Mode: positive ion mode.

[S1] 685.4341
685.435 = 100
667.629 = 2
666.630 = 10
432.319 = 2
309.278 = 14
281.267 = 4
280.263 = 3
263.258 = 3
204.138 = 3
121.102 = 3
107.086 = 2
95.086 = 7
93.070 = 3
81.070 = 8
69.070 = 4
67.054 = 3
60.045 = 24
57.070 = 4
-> Best ion formula, uncertain: C42H63NaO4P+. This ion alone may not settle the call. Eluted at 11.6 min.

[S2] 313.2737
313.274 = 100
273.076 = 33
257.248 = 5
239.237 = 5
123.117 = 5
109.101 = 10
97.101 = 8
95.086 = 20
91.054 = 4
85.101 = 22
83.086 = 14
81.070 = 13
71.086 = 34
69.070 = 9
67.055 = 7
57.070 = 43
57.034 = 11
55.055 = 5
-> Likely the lipid MG 16:0 (C19H38O4, [M+H-H2O]+). (p = 0.81). Eluted at 11.6 min.
Peak assignments: 55.055 C4H7+ | 57.034 C3H5O+ | 57.070 C4H9+ | 67.055 C5H7+ | 69.070 C5H9+ | 71.086 C5H11+ | 81.070 C6H9+ | 83.086 C6H11+ | 85.101 C6H13+ | 91.054 C7H7+ | 95.086 C7H11+ | 97.101 C7H13+ | 109.101 C8H13+ | 123.117 C9H15+ | 239.237 C16H31O+ (C3H6O2 lost) | 257.248 C16H33O2+ (C3H4O lost) | 313.274 C19H37O3+ precursor

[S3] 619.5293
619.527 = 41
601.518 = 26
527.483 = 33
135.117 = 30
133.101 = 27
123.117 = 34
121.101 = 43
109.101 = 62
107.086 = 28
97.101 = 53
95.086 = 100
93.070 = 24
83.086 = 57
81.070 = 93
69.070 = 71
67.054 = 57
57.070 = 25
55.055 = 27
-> Likely formula C39H70O5 ([M+H]+, ion C39H71O5+). (p = 0.82). Eluted at 11.6 min.
Peak assignments: 55.055 C4H7+ | 57.070 C4H9+ | 67.054 C5H7+ | 69.070 C5H9+ | 81.070 C6H9+ | 83.086 C6H11+ | 93.070 C7H9+ | 95.086 C7H11+ | 97.101 C7H13+ | 107.086 C8H11+ | 109.101 C8H13+ | 121.101 C9H13+ | 123.117 C9H15+ | 133.101 C10H13+ | 135.117 C10H15+ | 527.483 C36H63O2+ (C3H8O3 lost) | 601.518 C39H69O4+ (H2O lost) | 619.527 C39H71O5+ precursor

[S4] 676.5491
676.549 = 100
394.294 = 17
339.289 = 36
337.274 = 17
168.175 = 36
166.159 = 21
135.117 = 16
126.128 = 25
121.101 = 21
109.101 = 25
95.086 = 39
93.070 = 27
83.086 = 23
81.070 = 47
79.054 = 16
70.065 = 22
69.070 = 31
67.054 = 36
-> Best ion formula, uncertain: C39H75NNaO6+. This ion alone may not settle the call. (p = 0.68). Eluted at 11.6 min.
Peak assignments: 67.054 C5H7+ | 69.070 C5H9+ | 70.065 C4H8N+ | 79.054 C6H7+ | 81.070 C6H9+ | 83.086 C6H11+ | 93.070 C7H9+ | 95.086 C7H11+ | 109.101 C8H13+ | 121.101 C9H13+ | 126.128 C8H16N+ | 135.117 C10H15+ | 166.159 C11H20N+ | 168.175 C11H22N+ | 337.274 C21H37O3+ | 339.289 C21H39O3+ | 394.294 C21H41NNaO4+ | 676.549 C39H75NNaO6+ precursor

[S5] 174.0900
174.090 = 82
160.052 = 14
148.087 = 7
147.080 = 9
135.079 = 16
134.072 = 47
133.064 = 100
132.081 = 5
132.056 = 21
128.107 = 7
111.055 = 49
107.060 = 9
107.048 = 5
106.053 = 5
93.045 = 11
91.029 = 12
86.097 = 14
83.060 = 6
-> Fragments with one fitting formula: 147.080 C10H11O+, 134.072 C7H8N3+, 132.081 C9H10N+, 132.056 C7H6N3+, 107.060 C6H7N2+, 86.097 C5H12N+. No confident formula. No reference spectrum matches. Eluted at 11.7 min.

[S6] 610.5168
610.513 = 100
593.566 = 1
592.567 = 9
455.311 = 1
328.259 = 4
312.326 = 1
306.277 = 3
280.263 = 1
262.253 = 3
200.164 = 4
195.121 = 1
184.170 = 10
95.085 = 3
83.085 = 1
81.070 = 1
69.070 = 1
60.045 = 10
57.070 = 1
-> Fragments with one fitting formula: 95.085 C7H11+, 83.085 C6H11+, 81.070 C6H9+, 69.070 C5H9+, 60.045 C2H6NO+, 57.070 C4H9+. No confident formula. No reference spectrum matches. Eluted at 11.7 min.

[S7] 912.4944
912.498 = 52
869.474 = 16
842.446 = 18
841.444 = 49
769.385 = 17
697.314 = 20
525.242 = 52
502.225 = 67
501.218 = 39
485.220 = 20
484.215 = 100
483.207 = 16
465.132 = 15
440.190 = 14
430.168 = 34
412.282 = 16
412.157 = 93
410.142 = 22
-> No confident formula. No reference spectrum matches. Eluted at 11.7 min.

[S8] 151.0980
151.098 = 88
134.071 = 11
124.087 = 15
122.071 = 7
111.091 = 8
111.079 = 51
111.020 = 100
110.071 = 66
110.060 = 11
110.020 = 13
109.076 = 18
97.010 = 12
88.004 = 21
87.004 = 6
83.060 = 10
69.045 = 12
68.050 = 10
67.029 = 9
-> Best ion formula, uncertain: C7H11N4+. (p = 0.58). Eluted at 11.7 min.
Peak assignments: 67.029 C3H3N2+ (C4H8N2 lost) | 68.050 C4H6N+ (C3H5N3 lost) | 69.045 C3H5N2+ (C4H6N2 lost) | 83.060 C4H7N2+ (C3H4N2 lost) | 109.076 C6H9N2+ (CH2N2 lost) | 110.071 C5H8N3+ (C2H3N lost) | 111.091 C6H11N2+ (CN2 lost) | 122.071 C6H8N3+ (CH3N lost) | 124.087 C6H10N3+ (HCN lost) | 134.071 C7H8N3+ (NH3 lost) | 151.098 C7H11N4+ precursor

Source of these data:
Source: Alternaria
Acquired on: Q Exactive
Study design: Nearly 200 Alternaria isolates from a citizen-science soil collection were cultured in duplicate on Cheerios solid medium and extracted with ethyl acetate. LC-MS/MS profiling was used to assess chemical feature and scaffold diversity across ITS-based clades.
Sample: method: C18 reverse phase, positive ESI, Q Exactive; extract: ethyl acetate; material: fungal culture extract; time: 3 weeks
Project: Chemical and Genetic Fungal Diversity
Tags: LCMS, ALTERNARIA
